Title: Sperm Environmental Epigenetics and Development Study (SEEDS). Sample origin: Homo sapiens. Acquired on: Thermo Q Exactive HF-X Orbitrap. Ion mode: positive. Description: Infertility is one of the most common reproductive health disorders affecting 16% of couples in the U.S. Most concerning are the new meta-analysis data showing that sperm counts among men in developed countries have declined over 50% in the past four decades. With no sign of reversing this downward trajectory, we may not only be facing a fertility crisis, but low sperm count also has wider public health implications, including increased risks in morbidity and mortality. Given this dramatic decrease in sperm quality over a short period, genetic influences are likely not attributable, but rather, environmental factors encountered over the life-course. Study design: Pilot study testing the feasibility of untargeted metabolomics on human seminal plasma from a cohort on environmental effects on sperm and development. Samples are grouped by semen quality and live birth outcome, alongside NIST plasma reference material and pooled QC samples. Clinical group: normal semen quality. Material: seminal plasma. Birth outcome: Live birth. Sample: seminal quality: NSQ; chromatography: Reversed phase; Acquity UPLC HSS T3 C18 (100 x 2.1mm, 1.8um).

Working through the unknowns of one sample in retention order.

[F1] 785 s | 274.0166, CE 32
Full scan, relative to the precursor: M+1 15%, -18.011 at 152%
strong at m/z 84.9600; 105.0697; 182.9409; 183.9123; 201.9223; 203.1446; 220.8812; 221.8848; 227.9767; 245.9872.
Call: Likely inorganic or metal-containing ion. This scan alone may not settle the call.

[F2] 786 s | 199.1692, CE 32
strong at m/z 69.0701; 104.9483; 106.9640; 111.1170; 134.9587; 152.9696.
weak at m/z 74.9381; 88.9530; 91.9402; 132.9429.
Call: Composition C12H23O2+; not identified further. Much of the strong signal is not assigned to this ion. The spectrum may be mixed.

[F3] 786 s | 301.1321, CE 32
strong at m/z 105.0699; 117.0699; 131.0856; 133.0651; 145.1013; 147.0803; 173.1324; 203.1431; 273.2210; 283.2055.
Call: Small ions: 145.1013 C11H13+, 131.0856 C10H11+, 117.0699 C9H9+, 105.0699 C8H9+. The spectrum may be mixed.

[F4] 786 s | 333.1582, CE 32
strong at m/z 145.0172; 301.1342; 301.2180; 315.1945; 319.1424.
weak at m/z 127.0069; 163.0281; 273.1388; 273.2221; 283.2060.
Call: Unknown. The spectrum may be mixed.

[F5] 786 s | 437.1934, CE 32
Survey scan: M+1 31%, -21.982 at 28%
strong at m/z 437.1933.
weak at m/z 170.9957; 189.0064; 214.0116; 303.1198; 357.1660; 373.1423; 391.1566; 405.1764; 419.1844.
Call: Best ion formula, uncertain: C24H30NaO6+. This ion alone may not settle the call.

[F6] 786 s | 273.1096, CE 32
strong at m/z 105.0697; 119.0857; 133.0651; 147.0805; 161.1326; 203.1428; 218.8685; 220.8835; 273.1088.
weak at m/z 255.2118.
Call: Composition C14H18NaO4+; not identified further. Class: Benzene and substituted derivatives. This ion alone may not settle the call. The spectrum may be mixed.
Assigned peaks: 273.1088 precursor; 161.1326 C12H17+; 147.0805 C10H11O+; 133.0651 C9H9O+; 119.0857 C9H11+; 105.0697 C8H9+

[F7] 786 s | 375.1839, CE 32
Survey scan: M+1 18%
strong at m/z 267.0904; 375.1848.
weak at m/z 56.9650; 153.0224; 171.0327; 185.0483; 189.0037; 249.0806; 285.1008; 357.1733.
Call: Likely metal adduct ion.

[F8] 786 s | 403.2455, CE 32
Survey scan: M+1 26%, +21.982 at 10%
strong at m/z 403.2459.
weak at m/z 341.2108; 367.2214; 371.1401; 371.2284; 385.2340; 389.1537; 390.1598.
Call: Tentatively Limaprost, CCCCC(C)CC(O)C=CC1C(O)CC(=O)C1CCCCC=CC(=O)O (C22H36O5, [M+Na]+). Class: Fatty Acyls.
Assigned peaks: 403.2459 precursor; 385.2340 C22H34NaO4+ (H2O lost)
Ranked candidates for C22H36O5 [M+Na]+: Limaprost, CCCCC(C)CC(O)C=CC1C(O)CC(=O)C1CCCCC=CC(=O)O: 0.51; 16,16-dimethyl Prostaglandin E2, CCCCC(C)(C)C(O)C=CC1C(O)CC(=O)C1CC=CCCCC(=O)O: 0.15; 1a,1b-dihomo-PGE2 (LMFA03010155), CCCCCC(O)C=CC1C(O)CC(=O)C1CC=CCCCCCC(=O)O: 0.10; CCCCCC(O)C=CC1C(O)CC(O)C1CC=CCC1CC1(C)C(=O)O: 0.03; other: 0.21

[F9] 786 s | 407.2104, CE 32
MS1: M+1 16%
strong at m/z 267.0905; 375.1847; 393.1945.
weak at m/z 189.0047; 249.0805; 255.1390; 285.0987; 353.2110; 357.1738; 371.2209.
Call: Likely metal adduct ion.

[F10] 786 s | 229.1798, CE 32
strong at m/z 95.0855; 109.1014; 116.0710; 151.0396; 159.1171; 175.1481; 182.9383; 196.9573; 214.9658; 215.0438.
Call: Neutral losses: 3 H2O to 175.1481. Small ions: 109.1014 C8H13+, 95.0855 C7H11+. The spectrum may be mixed.

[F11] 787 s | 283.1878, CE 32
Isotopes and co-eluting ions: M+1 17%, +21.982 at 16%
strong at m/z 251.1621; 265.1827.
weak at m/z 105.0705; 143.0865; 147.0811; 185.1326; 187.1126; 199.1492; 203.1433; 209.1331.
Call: Best ion formula, uncertain: C14H28NaO4+. This scan alone may not settle the call.

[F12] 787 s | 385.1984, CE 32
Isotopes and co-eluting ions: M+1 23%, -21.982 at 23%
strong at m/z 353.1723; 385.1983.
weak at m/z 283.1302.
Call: Best ion formula, uncertain: C21H30NaO5+.
Assigned peaks: 385.1983 precursor; 353.1723 C20H26NaO4+ (CH4O lost); 283.1302 C16H20NaO3+
Ranked candidates for C21H30O5 [M+Na]+: Eurotiumide G, CCCCCC1OC(OC)c2c3c(cc(O)c2C1OC)C=CC(C)(C)O3: 0.15; other: 0.85

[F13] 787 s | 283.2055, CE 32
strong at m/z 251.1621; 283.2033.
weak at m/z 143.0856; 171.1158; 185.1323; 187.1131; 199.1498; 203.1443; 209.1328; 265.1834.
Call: Small ions: 143.0856 C11H11+. The spectrum may be mixed.

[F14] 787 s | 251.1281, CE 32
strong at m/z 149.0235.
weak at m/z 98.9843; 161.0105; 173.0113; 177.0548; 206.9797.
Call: C14H19O4+; most likely C14H18O4 as [M+H]+. No structure assigned. Class: Benzene and substituted derivatives. The spectrum may be mixed.
Assigned peaks: 177.0548 C10H9O3+ (C4H10O lost); 149.0235 C8H5O3+
Ranked candidates for C14H18O4 [M+H]+: 2-O-butyl 1-O-ethyl benzene-1,2-dicarboxylate, CCCCOC(=O)c1ccccc1C(=O)OCC: 0.07; 1-O-ethyl 2-O-(2-methylpropyl) benzene-1,2-dicarboxylate, CCOC(=O)c1ccccc1C(=O)OCC(C)C: 0.04; other: 0.89

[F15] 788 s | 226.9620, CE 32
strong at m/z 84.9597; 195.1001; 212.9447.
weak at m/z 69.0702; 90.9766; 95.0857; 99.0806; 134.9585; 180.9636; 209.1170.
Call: Not annotated. The spectrum may be mixed.

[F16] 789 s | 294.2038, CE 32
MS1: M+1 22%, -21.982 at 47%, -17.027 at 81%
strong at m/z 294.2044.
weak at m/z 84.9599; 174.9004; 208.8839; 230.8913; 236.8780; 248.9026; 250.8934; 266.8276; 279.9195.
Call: Likely inorganic or metal-containing ion.

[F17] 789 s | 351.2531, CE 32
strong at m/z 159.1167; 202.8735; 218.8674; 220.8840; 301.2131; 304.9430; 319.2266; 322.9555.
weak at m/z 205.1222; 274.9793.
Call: Composition C21H35O4+; not identified further. This scan alone may not settle the call. The spectrum may be mixed.

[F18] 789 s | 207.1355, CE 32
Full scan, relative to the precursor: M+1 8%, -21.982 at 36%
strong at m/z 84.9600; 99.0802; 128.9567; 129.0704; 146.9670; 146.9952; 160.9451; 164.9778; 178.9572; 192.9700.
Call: Best ion formula, uncertain: C11H20NaO2+. This ion alone may not settle the call. Much of the strong signal is not assigned to this ion.

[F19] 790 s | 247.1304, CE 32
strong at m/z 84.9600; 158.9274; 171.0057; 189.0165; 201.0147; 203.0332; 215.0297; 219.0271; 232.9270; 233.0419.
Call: Not annotated. The spectrum may be mixed.

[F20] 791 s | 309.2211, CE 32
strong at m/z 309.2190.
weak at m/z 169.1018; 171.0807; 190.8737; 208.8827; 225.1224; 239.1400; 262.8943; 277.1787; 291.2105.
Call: Neutral losses: H2O to 291.2105. Small ions: 169.1018 C13H13+. The spectrum may be mixed.

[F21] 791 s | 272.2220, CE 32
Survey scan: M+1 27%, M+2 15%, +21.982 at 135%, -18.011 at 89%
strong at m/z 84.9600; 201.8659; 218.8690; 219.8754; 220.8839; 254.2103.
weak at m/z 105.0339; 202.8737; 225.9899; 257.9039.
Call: Composition C15H30NO3+; not identified further. This scan alone may not settle the call. Much of the strong signal is not assigned to this ion.

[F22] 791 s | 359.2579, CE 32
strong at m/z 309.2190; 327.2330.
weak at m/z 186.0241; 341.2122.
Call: Composition C23H35O3+; not identified further. This scan alone may not settle the call. The spectrum may be mixed.
Assigned peaks: 327.2330 C22H31O2+ (CH4O lost)
Ranked candidates for C23H34O3 [M+H]+: Dasyscyphin B, COCc1cc(O)c2c(c1O)C1(C)CCC3C(C)(C)CCCC3(C)C1C2: 0.11; other: 0.89

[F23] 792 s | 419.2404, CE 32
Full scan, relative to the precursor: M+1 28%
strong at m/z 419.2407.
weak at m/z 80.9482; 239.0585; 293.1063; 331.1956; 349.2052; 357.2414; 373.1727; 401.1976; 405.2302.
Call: Best ion formula, uncertain: C22H36NaO6+. This ion alone may not settle the call.

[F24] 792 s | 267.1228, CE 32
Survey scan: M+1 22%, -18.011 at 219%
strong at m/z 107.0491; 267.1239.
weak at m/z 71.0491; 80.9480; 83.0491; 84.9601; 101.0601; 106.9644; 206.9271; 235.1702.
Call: Best ion formula, uncertain: C14H19O5+.
Assigned peaks: 267.1239 precursor; 107.0491 C7H7O+; 101.0601 C5H9O2+; 83.0491 C5H7O+; 71.0491 C4H7O+
Ranked candidates for C14H18O5 [M+H]+: Methyl 4,6-O-benzylidene-3-deoxy-a-glucopyranoside, COC1OC2COC(c3ccccc3)OC2CC1O: 0.14; 6-[2-(4-hydroxyphenyl)acetyl]oxyhexanoic acid, O=C(O)CCCCCOC(=O)Cc1ccc(O)cc1: 0.05; other: 0.81

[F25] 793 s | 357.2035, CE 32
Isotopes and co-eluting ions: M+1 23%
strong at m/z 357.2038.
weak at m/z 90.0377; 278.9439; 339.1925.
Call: Best ion formula, uncertain: C20H30NaO4+.
Assigned peaks: 357.2038 precursor; 339.1925 C20H28NaO3+ (H2O lost)

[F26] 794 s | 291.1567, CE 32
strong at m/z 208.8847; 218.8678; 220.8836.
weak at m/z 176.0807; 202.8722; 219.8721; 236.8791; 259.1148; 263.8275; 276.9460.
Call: Likely inorganic or metal-containing ion. The spectrum may be mixed.

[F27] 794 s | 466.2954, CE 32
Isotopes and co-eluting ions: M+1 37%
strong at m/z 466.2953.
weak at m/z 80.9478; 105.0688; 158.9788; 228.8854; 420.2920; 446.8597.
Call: Composition C29H40NO4+; not identified further. This scan alone may not settle the call.

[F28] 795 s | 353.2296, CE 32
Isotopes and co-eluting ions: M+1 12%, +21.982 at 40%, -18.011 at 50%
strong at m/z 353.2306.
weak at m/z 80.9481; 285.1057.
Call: Best ion formula, uncertain: C18H34NaO5+. This scan alone may not settle the call.

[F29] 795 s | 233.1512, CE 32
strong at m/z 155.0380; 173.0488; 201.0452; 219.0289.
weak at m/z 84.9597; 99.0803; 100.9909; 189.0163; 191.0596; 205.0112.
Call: Composition C13H22NaO2+; not identified further. This ion alone may not settle the call. Much of the strong signal is not assigned to this ion. The spectrum may be mixed.

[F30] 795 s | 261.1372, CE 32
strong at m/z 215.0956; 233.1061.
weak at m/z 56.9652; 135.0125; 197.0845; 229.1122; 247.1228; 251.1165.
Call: Likely metal adduct ion. The spectrum may be mixed.

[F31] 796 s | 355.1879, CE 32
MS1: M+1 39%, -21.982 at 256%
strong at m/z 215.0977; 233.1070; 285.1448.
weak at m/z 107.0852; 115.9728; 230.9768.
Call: Best ion formula, uncertain: C20H28NaO4+. This scan alone may not settle the call.

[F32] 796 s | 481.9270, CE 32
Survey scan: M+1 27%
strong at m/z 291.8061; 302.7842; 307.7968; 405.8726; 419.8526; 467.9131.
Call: Likely inorganic or metal-containing ion.

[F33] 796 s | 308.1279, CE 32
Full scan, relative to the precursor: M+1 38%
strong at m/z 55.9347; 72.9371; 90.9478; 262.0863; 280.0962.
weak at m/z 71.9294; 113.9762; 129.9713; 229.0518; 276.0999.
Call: Reads as iron adduct ion (FeC12H28O5+).

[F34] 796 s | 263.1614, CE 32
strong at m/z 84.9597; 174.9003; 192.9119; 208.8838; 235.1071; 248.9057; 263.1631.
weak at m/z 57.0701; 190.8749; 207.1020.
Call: Likely inorganic or metal-containing ion. The spectrum may be mixed.
